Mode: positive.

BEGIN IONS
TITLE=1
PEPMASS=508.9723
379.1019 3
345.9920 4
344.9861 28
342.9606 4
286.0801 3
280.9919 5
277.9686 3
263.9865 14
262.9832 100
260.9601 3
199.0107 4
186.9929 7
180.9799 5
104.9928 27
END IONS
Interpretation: Likely inorganic or metal-containing ion. Observed at 10.7 min.

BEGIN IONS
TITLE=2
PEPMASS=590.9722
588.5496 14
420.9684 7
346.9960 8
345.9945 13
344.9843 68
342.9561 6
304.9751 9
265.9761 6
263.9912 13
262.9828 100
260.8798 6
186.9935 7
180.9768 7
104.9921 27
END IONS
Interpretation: Likely inorganic or metal-containing ion. Observed at 10.7 min.

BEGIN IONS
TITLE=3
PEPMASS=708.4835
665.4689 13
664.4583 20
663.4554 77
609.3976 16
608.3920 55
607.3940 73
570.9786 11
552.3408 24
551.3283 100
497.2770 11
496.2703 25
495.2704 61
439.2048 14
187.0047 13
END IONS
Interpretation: Candidate ion formulas, none certain: C36H70NO12+ (83% of fragment height); C43H66NO7+ (83% of fragment height). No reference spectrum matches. Observed at 9.3 min.

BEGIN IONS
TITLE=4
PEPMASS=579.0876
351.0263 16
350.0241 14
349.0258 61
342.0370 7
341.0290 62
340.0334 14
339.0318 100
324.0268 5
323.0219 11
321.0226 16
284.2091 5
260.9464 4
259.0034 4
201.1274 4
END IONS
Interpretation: Candidate ion formulas, none certain: C27H19N2O13+ (85% of fragment height); C32H19O11+ (82% of fragment height); C30H20NaO11+ (85% of fragment height). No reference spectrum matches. Observed at 6.5 min.

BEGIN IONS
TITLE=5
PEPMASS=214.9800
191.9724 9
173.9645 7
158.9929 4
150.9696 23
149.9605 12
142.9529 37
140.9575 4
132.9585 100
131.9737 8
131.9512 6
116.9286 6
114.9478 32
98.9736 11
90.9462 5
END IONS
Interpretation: Likely inorganic or metal-containing ion. Observed at 10.8 min.

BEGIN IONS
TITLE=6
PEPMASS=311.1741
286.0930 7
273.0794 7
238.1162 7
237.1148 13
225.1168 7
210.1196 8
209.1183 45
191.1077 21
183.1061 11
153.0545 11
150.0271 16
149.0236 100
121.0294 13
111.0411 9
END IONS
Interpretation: Ion formula probably C19H23N2O2+. Some main peaks are unassigned, so the spectrum may be mixed. Observed at 6.0 min.

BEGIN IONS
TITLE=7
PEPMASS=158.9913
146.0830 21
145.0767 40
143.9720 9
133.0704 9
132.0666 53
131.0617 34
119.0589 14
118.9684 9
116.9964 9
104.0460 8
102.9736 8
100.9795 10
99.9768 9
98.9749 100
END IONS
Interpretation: Likely inorganic or metal-containing ion. This scan alone may not settle the call. Observed at 10.8 min.

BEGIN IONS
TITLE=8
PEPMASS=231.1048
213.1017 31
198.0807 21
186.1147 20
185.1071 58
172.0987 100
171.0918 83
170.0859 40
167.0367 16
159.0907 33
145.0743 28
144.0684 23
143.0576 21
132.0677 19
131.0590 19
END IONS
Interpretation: Reads as calcium adduct ion (CaC13H19O+). Observed at 4.5 min.

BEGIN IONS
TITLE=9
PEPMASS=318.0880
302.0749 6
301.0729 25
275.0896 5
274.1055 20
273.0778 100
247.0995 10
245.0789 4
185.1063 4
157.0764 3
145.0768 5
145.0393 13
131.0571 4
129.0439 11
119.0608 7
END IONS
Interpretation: Likely metal adduct ion. Observed at 4.1 min.

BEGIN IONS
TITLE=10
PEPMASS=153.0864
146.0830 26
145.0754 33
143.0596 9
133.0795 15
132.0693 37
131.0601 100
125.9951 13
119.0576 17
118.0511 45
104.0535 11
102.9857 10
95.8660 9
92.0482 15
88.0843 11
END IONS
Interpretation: Losses from the precursor: H2O + NH3 to 118.0511. No confident formula. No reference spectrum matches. Observed at 4.6 min.

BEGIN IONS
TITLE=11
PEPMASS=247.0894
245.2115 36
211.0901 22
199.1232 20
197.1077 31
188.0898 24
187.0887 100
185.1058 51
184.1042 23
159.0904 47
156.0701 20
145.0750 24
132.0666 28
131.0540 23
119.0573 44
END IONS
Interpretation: Candidate ion formulas, none certain: C13H15N2OS+ (67% of fragment height). If right, neutral C13H14N2OS, [M+H]+. Assuming C13H15N2OS+: peaks explained: 199.1232 C13H15N2+, 197.1077 C13H13N2+, 185.1058 C12H13N2+, 159.0904 C10H11N2+. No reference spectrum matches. Observed at 4.8 min.

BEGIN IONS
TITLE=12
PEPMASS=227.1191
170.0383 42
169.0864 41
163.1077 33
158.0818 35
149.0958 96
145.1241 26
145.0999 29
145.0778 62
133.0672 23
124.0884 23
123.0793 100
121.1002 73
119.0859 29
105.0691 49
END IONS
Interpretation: By mass alone: 145.1241 C8H17O2+. Candidate ion formulas, none certain: C12H20O2P+ (61% of fragment height); C14H15N2O+ (57% of fragment height). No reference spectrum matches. Observed at 4.7 min.

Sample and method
MS platform: impact
Extract: aerosol headspace collection
Material: sea spray aerosol
Method: injection 10 uL
Dataset: CAICE CARB C18 Aerosol Headspace Samples Maxis Impact LCMS Runs
MassIVE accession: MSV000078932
